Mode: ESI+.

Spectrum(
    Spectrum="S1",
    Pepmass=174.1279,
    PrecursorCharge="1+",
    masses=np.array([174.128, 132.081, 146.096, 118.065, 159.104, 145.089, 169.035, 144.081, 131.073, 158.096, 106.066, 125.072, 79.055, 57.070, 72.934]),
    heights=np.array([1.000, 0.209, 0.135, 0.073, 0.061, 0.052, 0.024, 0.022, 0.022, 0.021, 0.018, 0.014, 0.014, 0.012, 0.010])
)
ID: [M+H]+ of C12H15N, probably 2,2,4-Trimethyl-1,2-dihydroquinoline, CC1=CC(C)(C)Nc2ccccc21. Class: Quinolines and derivatives. RT = 599 s.
Annotated peaks: 174.128: C12H16N+ precursor | 159.104: C11H13N+• | 158.096: C11H12N+ | 146.096: C10H12N+ | 145.089: C10H11N+• | 144.081: C10H10N+ | 132.081: C9H10N+ | 131.073: C9H9N+• | 118.065: C8H8N+ | 106.066: C7H8N+ | 79.055: C6H7+ | 57.070: C4H9+
Structure candidates for C12H15N [M+H]+, most likely first: 0.85 2,2,4-Trimethyl-1,2-dihydroquinoline, CC1=CC(C)(C)Nc2ccccc21 | 0.15 none of these

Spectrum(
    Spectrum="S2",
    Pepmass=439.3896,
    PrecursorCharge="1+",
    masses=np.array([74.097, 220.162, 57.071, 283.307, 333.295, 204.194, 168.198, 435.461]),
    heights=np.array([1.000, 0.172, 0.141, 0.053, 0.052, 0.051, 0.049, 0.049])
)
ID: Ion formula probably C26H51N2O3+. This scan alone may not settle the call. RT = 597 s.
Annotated peaks: 74.097: C4H12N+ | 57.071: C4H9+

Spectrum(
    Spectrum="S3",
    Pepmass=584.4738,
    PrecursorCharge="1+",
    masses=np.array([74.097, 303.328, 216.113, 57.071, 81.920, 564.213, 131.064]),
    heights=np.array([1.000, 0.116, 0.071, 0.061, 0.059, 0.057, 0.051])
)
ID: Ion formula probably C30H66NO9+. This scan alone may not settle the call. RT = 594 s.
Annotated peaks: 57.071: C4H9+

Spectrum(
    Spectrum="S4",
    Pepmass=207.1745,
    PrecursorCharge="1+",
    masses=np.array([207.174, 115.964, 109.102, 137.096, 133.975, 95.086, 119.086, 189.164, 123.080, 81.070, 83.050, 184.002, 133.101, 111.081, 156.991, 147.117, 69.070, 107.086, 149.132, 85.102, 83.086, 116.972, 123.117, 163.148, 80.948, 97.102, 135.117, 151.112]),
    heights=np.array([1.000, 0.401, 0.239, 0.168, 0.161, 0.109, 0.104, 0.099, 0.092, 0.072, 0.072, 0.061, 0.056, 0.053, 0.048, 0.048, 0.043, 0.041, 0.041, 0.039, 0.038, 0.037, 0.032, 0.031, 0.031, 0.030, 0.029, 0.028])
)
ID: C14H23O+; most likely C14H22O as [M+H]+. No structure assigned. RT = 606 s.
Annotated peaks: 207.174: C14H23O+ precursor | 189.164: C14H21+ | 163.148: C12H19+ | 151.112: C10H15O+ | 149.132: C11H17+ | 147.117: C11H15+ | 137.096: C9H13O+ | 135.117: C10H15+ | 133.101: C10H13+ | 123.117: C9H15+ | 123.080: C8H11O+ | 119.086: C9H11+ | 111.081: C7H11O+ | 109.102: C8H13+ | 107.086: C8H11+ | 97.102: C7H13+ | 95.086: C7H11+ | 85.102: C6H13+ | 83.086: C6H11+ | 83.050: C5H7O+ | 81.070: C6H9+ | 69.070: C5H9+

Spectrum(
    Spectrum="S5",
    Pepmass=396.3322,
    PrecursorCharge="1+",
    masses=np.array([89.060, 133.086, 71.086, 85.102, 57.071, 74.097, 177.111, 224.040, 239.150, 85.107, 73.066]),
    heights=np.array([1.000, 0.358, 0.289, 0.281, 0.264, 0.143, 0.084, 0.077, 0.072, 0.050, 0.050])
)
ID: Tentatively 2-[2-[2-[2-(2-decoxyethoxy)ethoxy]ethoxy]ethoxy]ethanol, CCCCCCCCCCOCCOCCOCCOCCOCCO or a related isomer (C20H42O6, [M+NH4]+). Class: Organooxygen compounds. RT = 596 s.
Annotated peaks: 239.150: C10H23O6+ | 133.086: C6H13O3+ | 89.060: C4H9O2+ | 85.102: C6H13+ | 73.066: C4H9O+ | 71.086: C5H11+ | 57.071: C4H9+
Structure candidates for C20H42O6 [M+NH4]+, most likely first: 0.64 2-[2-[2-[2-(2-decoxyethoxy)ethoxy]ethoxy]ethoxy]ethanol, CCCCCCCCCCOCCOCCOCCOCCOCCO | 0.36 none of these

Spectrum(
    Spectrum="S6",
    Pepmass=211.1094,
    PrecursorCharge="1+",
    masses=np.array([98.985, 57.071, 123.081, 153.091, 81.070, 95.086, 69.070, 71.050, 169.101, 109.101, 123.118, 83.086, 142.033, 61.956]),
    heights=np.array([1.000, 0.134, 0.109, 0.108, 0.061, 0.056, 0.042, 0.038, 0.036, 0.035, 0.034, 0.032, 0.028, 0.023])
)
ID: Ion formula probably C8H20O4P+. RT = 589 s.
Annotated peaks: 123.081: C8H11O+ | 98.985: H4O4P+ | 95.086: C7H11+ | 81.070: C6H9+ | 69.070: C5H9+ | 57.071: C4H9+

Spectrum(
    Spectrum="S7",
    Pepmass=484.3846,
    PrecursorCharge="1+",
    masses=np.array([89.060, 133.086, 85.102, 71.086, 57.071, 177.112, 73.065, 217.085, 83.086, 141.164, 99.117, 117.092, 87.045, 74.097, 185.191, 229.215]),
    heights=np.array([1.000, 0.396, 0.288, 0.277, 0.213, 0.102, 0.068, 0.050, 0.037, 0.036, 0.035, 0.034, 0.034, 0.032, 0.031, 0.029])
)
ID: Tentatively CCCCCCCCCCOCCOCCOCCOCCOCCOCCOCCO or a related isomer (C24H50O8, [M+NH4]+). Class: Organooxygen compounds. RT = 594 s.
Annotated peaks: 177.112: C8H17O4+ | 133.086: C6H13O3+ | 89.060: C4H9O2+ | 85.102: C6H13+ | 73.065: C4H9O+ | 71.086: C5H11+ | 57.071: C4H9+
Structure candidates for C24H50O8 [M+NH4]+, most likely first: 0.68 CCCCCCCCCCOCCOCCOCCOCCOCCOCCOCCO | 0.32 none of these

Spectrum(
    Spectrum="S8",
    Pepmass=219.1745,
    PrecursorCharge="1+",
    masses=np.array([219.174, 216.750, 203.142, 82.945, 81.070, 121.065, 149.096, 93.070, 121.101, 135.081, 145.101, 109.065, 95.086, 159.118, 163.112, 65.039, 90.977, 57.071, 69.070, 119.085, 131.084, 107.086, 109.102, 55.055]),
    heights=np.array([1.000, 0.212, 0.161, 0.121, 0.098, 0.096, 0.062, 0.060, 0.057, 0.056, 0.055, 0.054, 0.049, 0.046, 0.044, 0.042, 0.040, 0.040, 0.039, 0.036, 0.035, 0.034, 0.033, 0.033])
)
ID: Ion formula C15H23O+; adduct and structure open. RT = 591 s.
Annotated peaks: 219.174: C15H23O+ precursor | 163.112: C11H15O+ | 159.118: C12H15+ | 149.096: C10H13O+ | 145.101: C11H13+ | 135.081: C9H11O+ | 121.101: C9H13+ | 121.065: C8H9O+ | 119.085: C9H11+ | 109.102: C8H13+ | 109.065: C7H9O+ | 107.086: C8H11+ | 95.086: C7H11+ | 93.070: C7H9+ | 81.070: C6H9+ | 69.070: C5H9+ | 65.039: C5H5+ | 57.071: C4H9+ | 55.055: C4H7+
Structure candidates for C15H24O2 [M+H-H2O]+, most likely first: 0.30 2,6-di-tert-butyl-4-methoxyphenol, COc1cc(C(C)(C)C)c(O)c(C(C)(C)C)c1 | 0.06 3,5-Di-tert-butyl-4-hydroxybenzyl alcohol, CC(C)(C)c1cc(CO)cc(C(C)(C)C)c1O | 0.64 none of these

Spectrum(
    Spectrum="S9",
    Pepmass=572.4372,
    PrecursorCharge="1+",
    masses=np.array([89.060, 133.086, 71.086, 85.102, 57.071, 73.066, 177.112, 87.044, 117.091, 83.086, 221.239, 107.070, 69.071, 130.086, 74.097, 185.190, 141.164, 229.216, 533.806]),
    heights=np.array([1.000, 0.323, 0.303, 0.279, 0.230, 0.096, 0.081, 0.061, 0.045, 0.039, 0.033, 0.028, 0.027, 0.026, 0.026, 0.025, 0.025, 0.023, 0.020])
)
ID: Tentatively CCCCCCCCCCOCCOCCOCCOCCOCCOCCOCCOCCOCCO or a related isomer (C28H58O10, [M+NH4]+). Class: Organooxygen compounds. RT = 592 s.
Annotated peaks: 177.112: C8H17O4+ | 133.086: C6H13O3+ | 117.091: C6H13O2+ | 89.060: C4H9O2+ | 87.044: C4H7O2+ | 85.102: C6H13+ | 73.066: C4H9O+ | 71.086: C5H11+ | 57.071: C4H9+
Structure candidates for C28H58O10 [M+NH4]+, most likely first: 0.53 CCCCCCCCCCOCCOCCOCCOCCOCCOCCOCCOCCOCCO | 0.04 CC(C)CCCCCCCOCCOCCOCCOCCOCCOCCOCCOCCOCCO | 0.43 none of these

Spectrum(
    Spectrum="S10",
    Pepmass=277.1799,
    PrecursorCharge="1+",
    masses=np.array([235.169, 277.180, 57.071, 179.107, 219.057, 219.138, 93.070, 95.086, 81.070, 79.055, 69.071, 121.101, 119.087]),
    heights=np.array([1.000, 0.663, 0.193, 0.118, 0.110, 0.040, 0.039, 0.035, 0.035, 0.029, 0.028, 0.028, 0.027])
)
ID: Tentatively (2,6-ditert-butyl-4-formylphenyl) acetate, CC(=O)Oc1c(C(C)(C)C)cc(C=O)cc1C(C)(C)C or a related isomer (C17H24O3, [M+H]+). RT = 606 s.
Annotated peaks: 277.180: C17H25O3+ precursor | 235.169: C15H23O2+ | 179.107: C11H15O2+ | 57.071: C4H9+
Structure candidates for C17H24O3 [M+H]+, most likely first: 0.37 (2,6-ditert-butyl-4-formylphenyl) acetate, CC(=O)Oc1c(C(C)(C)C)cc(C=O)cc1C(C)(C)C | 0.05 (2,4-ditert-butyl-6-formylphenyl) acetate, CC(=O)Oc1c(C=O)cc(C(C)(C)C)cc1C(C)(C)C | 0.03 (3,6-ditert-butyl-2-formylphenyl) acetate, CC(=O)Oc1c(C(C)(C)C)ccc(C(C)(C)C)c1C=O | 0.03 CC(=O)OC=C1C=C(C(C)(C)C)C(=O)C(C(C)(C)C)=C1 | 0.52 none of these

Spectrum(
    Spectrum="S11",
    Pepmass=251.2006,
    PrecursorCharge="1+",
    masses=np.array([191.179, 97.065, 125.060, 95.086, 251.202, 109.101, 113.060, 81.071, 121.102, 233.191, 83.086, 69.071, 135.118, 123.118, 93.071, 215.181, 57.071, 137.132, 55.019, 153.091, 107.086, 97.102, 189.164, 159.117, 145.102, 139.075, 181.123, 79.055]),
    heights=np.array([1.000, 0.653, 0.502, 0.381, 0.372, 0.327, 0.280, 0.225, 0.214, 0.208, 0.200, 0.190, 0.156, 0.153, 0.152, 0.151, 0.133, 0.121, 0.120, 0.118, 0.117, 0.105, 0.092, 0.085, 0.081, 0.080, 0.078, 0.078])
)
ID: [M+H]+ of C16H26O2, probably Sclareolide, CC1(C)CCCC2(C)C1CCC1(C)OC(=O)CC12. RT = 610 s.
Annotated peaks: 251.202: C16H27O2+ precursor | 233.191: C16H25O+ | 215.181: C16H23+ | 191.179: C14H23+ | 189.164: C14H21+ | 181.123: C11H17O2+ | 153.091: C9H13O2+ | 139.075: C8H11O2+ | 137.132: C10H17+ | 135.118: C10H15+ | 125.060: C7H9O2+ | 123.118: C9H15+ | 121.102: C9H13+ | 113.060: C6H9O2+ | 109.101: C8H13+ | 107.086: C8H11+ | 97.102: C7H13+ | 97.065: C6H9O+ | 95.086: C7H11+ | 93.071: C7H9+ | 83.086: C6H11+ | 81.071: C6H9+ | 79.055: C6H7+ | 69.071: C5H9+ | 57.071: C4H9+ | 55.019: C3H3O+
Structure candidates for C16H26O2 [M+H]+, most likely first: 0.78 Sclareolide, CC1(C)CCCC2(C)C1CCC1(C)OC(=O)CC12 | 0.22 none of these

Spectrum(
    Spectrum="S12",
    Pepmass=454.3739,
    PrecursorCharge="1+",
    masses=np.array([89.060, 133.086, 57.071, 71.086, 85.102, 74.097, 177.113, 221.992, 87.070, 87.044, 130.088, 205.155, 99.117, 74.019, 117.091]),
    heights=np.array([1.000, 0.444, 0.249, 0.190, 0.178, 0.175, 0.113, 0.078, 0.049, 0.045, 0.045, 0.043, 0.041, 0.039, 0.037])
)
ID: Tentatively CCCCCCCCCCCOCCOCCOCCOCCOCCOCCO or a related isomer (C23H48O7, [M+NH4]+). Class: Organooxygen compounds. RT = 613 s.
Annotated peaks: 177.113: C8H17O4+ | 133.086: C6H13O3+ | 99.117: C7H15+ | 89.060: C4H9O2+ | 87.044: C4H7O2+ | 85.102: C6H13+ | 71.086: C5H11+ | 57.071: C4H9+
Structure candidates for C23H48O7 [M+NH4]+, most likely first: 0.64 CCCCCCCCCCCOCCOCCOCCOCCOCCOCCO | 0.36 none of these

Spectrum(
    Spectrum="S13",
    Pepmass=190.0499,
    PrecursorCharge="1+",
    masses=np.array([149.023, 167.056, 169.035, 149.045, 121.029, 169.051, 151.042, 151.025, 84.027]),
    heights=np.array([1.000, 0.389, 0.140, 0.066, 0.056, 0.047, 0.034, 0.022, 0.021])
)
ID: Ion formula probably C10H8NO3+. RT = 614 s.
Annotated peaks: 149.023: C8H5O3+ | 121.029: C7H5O2+

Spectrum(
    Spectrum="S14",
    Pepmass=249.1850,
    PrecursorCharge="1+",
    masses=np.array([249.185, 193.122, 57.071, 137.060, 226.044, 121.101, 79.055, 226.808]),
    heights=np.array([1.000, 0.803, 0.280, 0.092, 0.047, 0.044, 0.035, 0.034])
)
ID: [M+H]+ of C16H24O2, probably 3',5'-Bis(tert-butyl)-4'-hydroxyacetophenone, CC(=O)c1cc(C(C)(C)C)c(O)c(C(C)(C)C)c1. RT = 599 s.
Annotated peaks: 249.185: C16H25O2+ precursor | 193.122: C12H17O2+ (piece *c1cc(C(C)=O)cc(C(C)(C)C)c1O) | 137.060: C8H9O2+ | 121.101: C9H13+ | 79.055: C6H7+ | 57.071: C4H9+ (piece *C(C)(C)C)
Structure candidates for C16H24O2 [M+H]+, most likely first: 0.76 3',5'-Bis(tert-butyl)-4'-hydroxyacetophenone, CC(=O)c1cc(C(C)(C)C)c(O)c(C(C)(C)C)c1 | 0.03 1-(3,5-ditert-butyl-2-hydroxyphenyl)ethanone, CC(=O)c1cc(C(C)(C)C)cc(C(C)(C)C)c1O | 0.03 7-tert-butyl-2,2,8-trimethyl-3,4-dihydrochromen-6-ol, Cc1c2c(cc(O)c1C(C)(C)C)CCC(C)(C)O2 | 0.18 none of these

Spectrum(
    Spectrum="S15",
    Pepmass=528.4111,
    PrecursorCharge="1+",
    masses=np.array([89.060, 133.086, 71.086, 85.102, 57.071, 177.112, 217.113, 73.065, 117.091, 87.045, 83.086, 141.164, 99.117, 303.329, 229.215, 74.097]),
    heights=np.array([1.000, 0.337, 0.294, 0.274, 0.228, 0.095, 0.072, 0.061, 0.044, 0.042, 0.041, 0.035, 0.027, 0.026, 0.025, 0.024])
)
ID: [M+NH4]+ of C26H54O9; probably CCCCCCCCCCOCCOCCOCCOCCOCCOCCOCCOCCO or a near isomer. Class: Organooxygen compounds. RT = 594 s.
Annotated peaks: 177.112: C8H17O4+ | 133.086: C6H13O3+ | 117.091: C6H13O2+ | 89.060: C4H9O2+ | 87.045: C4H7O2+ | 85.102: C6H13+ | 83.086: C6H11+ | 73.065: C4H9O+ | 71.086: C5H11+ | 57.071: C4H9+
Structure candidates for C26H54O9 [M+NH4]+, most likely first: 0.71 CCCCCCCCCCOCCOCCOCCOCCOCCOCCOCCOCCO | 0.29 none of these

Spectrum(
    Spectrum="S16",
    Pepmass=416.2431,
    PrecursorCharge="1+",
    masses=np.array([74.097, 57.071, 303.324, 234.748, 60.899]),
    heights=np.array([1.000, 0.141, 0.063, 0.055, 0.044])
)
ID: Ion formula probably C24H34NO5+. This scan alone may not settle the call. RT = 607 s.
Annotated peaks: 74.097: C4H12N+ | 57.071: C4H9+

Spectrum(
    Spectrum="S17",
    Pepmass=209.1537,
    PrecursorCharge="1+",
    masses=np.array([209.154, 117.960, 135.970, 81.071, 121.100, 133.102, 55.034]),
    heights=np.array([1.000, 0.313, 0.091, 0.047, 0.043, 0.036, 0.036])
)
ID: Ion formula probably C13H21O2+. RT = 597 s

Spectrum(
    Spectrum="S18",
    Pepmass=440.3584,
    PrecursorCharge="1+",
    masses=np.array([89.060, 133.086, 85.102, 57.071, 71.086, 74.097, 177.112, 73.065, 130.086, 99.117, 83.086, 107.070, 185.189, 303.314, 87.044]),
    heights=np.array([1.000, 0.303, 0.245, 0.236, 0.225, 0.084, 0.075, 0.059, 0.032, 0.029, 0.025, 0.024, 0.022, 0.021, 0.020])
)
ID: Tentatively CCCCCCCCCCOCCOCCOCCOCCOCCOCCO or a related isomer (C22H46O7, [M+NH4]+). Class: Organooxygen compounds. RT = 595 s.
Annotated peaks: 177.112: C8H17O4+ | 133.086: C6H13O3+ | 89.060: C4H9O2+ | 85.102: C6H13+ | 73.065: C4H9O+ | 71.086: C5H11+ | 57.071: C4H9+
Structure candidates for C22H46O7 [M+NH4]+, most likely first: 0.63 CCCCCCCCCCOCCOCCOCCOCCOCCOCCO | 0.06 CC(C)CCCCCCCOCCOCCOCCOCCOCCOCCO | 0.31 none of these

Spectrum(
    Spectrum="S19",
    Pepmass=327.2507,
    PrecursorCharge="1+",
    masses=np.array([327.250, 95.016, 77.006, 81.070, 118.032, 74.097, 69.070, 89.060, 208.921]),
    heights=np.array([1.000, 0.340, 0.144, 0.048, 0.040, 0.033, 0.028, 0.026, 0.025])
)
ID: Ion formula C17H36NaO4+; adduct and structure open. This ion alone may not settle the call. RT = 616 s

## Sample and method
Acquired on: Q Exactive HF
Run type: blank
Method: LC-MS/MS positive mode, Q Exactive HF
Project: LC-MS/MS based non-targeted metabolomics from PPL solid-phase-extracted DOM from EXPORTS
Tags: DOM, LC-MS/MS
